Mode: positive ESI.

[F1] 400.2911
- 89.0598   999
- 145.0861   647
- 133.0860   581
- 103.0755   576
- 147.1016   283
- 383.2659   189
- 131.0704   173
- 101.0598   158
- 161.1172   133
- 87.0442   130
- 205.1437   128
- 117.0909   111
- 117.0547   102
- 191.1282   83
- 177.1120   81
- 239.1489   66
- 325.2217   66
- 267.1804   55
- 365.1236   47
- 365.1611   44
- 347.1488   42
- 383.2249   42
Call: Losses from the precursor: NH3 to 383.2659. Ion C18H42NO8+, likely [M+NH4]+ of C18H38O8; structure open. Likely class: Organooxygen compounds. Retention time: 5.2 min.

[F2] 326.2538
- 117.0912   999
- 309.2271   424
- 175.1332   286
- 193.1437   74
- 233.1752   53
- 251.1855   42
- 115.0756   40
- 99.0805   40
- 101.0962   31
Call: Losses from the precursor: NH3 to 309.2271. [M+NH4]+ of C15H32O6; a weak lead is PPG (5), CC(O)COC(C)COC(C)COC(C)COC(C)CO or something close to it. Likely class: Organooxygen compounds. Retention time: 5.5 min.
Possible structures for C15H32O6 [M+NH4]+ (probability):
- PPG (5), CC(O)COC(C)COC(C)COC(C)COC(C)CO 33%
- OCCCOCCCOCCCOCCCOCCCO 22%
- CC(O)COCC(C)OCC(C)OCC(C)OCC(C)O (in silico) 6%
- CC(O)COC(C)COCC(C)OCC(C)OCC(C)O 4%
- CC(O)COCC(C)OC(C)COCC(C)OC(C)CO 3%
- none of these 32%

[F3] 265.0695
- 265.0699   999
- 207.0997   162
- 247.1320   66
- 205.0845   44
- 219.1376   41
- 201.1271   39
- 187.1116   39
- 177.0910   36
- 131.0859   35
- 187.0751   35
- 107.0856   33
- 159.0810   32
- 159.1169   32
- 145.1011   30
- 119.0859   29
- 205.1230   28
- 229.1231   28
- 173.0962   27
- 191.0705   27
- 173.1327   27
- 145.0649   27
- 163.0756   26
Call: The ion is C12H10N4NaO2+. This ion alone may not settle the call. Retention time: 5.2 min.

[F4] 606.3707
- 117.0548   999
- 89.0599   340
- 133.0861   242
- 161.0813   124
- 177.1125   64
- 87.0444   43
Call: Ion formula probably C26H56NO14+. Retention time: 5.4 min.

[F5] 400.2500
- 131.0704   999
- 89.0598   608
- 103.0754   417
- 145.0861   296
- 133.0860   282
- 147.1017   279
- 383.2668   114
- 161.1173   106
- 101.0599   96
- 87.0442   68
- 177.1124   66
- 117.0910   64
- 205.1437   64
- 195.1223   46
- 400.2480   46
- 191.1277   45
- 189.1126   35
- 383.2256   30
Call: By mass alone: 131.0704 C6H11O3+, 103.0754 C5H11O2+, 89.0598 C4H9O2+. Retention time: 5.2 min.

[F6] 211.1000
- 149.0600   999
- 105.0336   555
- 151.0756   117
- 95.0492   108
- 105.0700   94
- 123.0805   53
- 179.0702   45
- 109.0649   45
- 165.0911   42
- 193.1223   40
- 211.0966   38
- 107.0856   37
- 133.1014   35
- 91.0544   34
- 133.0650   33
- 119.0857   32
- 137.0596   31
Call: By mass alone: 105.0700 C8H9+. Retention time: 5.7 min.

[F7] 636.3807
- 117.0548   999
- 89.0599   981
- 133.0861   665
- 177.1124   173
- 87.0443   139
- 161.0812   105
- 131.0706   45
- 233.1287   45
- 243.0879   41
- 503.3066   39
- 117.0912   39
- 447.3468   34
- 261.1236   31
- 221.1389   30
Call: [M+NH4]+ of C27H54O15, probably COC(=O)COCCOCCOCCOCCOCCOCCOCCOCCOCCOCCOCCOCCO. Likely class: Carboxylic acids and derivatives. Retention time: 5.2 min.
Possible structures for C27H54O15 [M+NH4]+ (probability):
- COC(=O)COCCOCCOCCOCCOCCOCCOCCOCCOCCOCCOCCOCCO 72%
- O=C(O)CCOCCOCCOCCOCCOCCOCCOCCOCCOCCOCCOCCOCCO 6%
- none of these 22%

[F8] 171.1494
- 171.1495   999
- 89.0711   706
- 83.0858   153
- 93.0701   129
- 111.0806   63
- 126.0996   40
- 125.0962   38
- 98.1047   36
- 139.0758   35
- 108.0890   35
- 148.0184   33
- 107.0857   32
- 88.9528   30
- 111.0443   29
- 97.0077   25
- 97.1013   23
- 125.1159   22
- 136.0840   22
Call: Ion C9H19N2O+, likely [M+H]+ of C9H18N2O; structure open. Retention time: 5.5 min.
Possible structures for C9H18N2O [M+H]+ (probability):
- 2-amino-N-cyclohexylpropanamide, CC(N)C(=O)NC1CCCCC1 7%
- 2-(methylamino)-N-(1-methylcyclopentyl)acetamide, CNCC(=O)NC1(C)CCCC1 4%
- 1-Cyclohexyl-3-ethylurea, CCNC(=O)NC1CCCCC1 4%
- none of these 85%

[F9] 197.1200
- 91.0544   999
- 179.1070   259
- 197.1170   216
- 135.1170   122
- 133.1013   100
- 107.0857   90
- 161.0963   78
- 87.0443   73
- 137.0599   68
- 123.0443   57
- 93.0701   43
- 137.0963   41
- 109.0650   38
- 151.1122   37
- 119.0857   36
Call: Unassigned. Retention time: 5.5 min.

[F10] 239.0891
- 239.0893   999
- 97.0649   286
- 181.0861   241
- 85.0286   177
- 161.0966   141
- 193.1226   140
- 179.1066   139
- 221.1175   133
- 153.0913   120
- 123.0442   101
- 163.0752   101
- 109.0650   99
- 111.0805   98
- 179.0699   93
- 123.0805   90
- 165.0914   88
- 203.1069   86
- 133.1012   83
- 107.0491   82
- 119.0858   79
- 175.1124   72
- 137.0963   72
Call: Ion C10H16NaO5+, likely [M+Na]+ of C10H16O5; structure open. Retention time: 5.8 min.

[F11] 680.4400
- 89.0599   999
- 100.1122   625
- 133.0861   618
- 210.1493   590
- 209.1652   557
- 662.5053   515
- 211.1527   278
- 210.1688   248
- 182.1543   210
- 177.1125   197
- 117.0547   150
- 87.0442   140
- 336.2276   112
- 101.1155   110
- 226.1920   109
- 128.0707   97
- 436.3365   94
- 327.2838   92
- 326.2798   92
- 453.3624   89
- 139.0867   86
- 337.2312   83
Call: By mass alone: 133.0861 C6H13O3+, 100.1122 C6H14N+, 89.0599 C4H9O2+. Retention time: 5.4 min.

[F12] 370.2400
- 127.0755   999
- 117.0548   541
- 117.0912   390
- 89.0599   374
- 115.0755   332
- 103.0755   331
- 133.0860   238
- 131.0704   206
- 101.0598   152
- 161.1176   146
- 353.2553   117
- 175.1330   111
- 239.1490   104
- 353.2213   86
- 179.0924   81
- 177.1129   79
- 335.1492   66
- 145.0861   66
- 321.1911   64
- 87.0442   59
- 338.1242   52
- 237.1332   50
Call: By mass alone: 127.0755 C7H11O2+, 117.0912 C6H13O2+, 117.0548 C5H9O3+. Retention time: 5.5 min.

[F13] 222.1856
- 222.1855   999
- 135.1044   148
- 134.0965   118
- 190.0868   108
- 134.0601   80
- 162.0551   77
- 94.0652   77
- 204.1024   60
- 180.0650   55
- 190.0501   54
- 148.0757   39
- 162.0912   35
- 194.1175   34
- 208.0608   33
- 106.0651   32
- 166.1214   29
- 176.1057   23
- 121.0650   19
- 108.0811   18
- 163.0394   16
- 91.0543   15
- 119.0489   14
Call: Ion C14H24NO+, likely [M+H]+ of C14H23NO; structure open. Retention time: 5.2 min.

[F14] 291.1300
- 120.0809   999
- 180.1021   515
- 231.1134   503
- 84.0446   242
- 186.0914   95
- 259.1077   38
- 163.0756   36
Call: By mass alone: 120.0809 C8H10N+, 84.0446 C4H6NO+. Retention time: 5.2 min.

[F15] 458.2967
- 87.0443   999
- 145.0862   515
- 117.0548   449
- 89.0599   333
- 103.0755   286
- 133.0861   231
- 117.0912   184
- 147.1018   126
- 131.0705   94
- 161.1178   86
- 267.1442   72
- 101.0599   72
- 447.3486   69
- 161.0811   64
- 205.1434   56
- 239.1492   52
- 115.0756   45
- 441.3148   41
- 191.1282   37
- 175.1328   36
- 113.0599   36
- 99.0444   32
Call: Ion C20H44NO10+, likely [M+NH4]+ of C20H40O10; structure open. This scan alone may not settle the call. Retention time: 5.8 min.

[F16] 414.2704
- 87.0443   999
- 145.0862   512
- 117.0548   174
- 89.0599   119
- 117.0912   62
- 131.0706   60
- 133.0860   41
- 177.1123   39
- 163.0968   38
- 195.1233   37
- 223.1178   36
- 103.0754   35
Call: Ion formula probably C18H40NO9+. Retention time: 5.6 min.

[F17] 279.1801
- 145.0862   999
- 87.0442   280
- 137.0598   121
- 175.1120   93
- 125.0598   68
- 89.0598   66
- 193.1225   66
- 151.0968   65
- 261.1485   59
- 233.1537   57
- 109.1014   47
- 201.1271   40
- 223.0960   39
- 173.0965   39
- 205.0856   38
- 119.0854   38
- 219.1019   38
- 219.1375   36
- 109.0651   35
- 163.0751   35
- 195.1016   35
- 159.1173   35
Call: Ion C13H27O6+, likely [M+H]+ of C13H26O6; structure open. Retention time: 5.8 min.

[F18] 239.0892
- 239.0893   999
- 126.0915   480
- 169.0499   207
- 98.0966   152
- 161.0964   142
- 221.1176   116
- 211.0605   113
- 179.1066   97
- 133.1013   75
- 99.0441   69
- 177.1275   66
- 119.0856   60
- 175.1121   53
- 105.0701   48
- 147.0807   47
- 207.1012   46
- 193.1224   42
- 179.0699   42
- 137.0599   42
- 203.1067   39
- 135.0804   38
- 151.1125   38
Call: The ion is C10H16NaO5+. This ion alone may not settle the call. Retention time: 5.3 min.

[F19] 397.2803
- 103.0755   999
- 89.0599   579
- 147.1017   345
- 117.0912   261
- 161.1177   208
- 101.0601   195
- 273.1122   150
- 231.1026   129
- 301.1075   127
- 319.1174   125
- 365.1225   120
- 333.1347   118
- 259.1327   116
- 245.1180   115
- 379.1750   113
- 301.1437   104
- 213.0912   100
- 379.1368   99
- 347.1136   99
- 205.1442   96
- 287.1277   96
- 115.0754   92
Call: Ion C19H41O8+, likely [M+H]+ of C19H40O8; structure open. Likely class: Organooxygen compounds. Retention time: 5.8 min.

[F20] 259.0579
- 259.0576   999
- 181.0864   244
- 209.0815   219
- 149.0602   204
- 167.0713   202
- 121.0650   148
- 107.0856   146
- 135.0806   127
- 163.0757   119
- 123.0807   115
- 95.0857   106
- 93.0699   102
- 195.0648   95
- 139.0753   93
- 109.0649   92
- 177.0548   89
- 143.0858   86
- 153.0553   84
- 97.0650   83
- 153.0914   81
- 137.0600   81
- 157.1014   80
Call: By mass alone: 135.0806 C9H11O+, 121.0650 C8H9O+, 107.0856 C8H11+. Retention time: 5.3 min.

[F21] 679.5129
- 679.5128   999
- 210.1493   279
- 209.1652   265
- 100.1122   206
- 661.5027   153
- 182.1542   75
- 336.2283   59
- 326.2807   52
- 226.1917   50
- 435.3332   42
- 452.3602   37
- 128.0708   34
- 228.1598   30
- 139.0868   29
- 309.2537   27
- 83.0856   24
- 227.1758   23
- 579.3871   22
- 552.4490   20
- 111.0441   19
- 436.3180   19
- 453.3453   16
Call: Losses from the precursor: H2O to 661.5027. [M+H]+ of C36H66N6O6; a weak lead is O=C1CCCCC(=O)NCCCCCCNC(=O)CCCCC(=O)NCCCCCCNC(=O)CCCCC(=O)NCCCCCCN1 or something close to it. Likely class: Lactams. Retention time: 5.4 min.
Possible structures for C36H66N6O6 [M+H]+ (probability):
- O=C1CCCCC(=O)NCCCCCCNC(=O)CCCCC(=O)NCCCCCCNC(=O)CCCCC(=O)NCCCCCCN1 35%
- none of these 65%

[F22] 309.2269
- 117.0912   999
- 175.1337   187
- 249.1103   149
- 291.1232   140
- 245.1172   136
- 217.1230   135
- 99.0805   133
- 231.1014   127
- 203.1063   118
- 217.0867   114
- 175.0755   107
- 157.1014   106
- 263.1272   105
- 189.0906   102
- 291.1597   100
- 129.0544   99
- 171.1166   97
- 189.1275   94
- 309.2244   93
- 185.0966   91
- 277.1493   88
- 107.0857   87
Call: Ion formula probably C15H33O6+. Retention time: 5.6 min.
Possible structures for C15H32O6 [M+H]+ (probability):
- PPG (5), CC(O)COC(C)COC(C)COC(C)COC(C)CO 21%
- CC(O)COC(C)COCC(C)OCC(C)OCC(C)O 5%
- CC(O)COCC(C)OC(C)COCC(C)OC(C)CO 5%
- none of these 69%

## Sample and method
Organism: Pseudo-nitzschia delicatissima
Mass spectrometer: Q-Exactive
Study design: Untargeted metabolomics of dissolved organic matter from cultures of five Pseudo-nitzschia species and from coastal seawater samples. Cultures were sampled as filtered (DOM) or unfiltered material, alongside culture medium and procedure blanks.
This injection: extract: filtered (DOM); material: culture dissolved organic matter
Study: Pseudonitzschia Metabolomes
Repository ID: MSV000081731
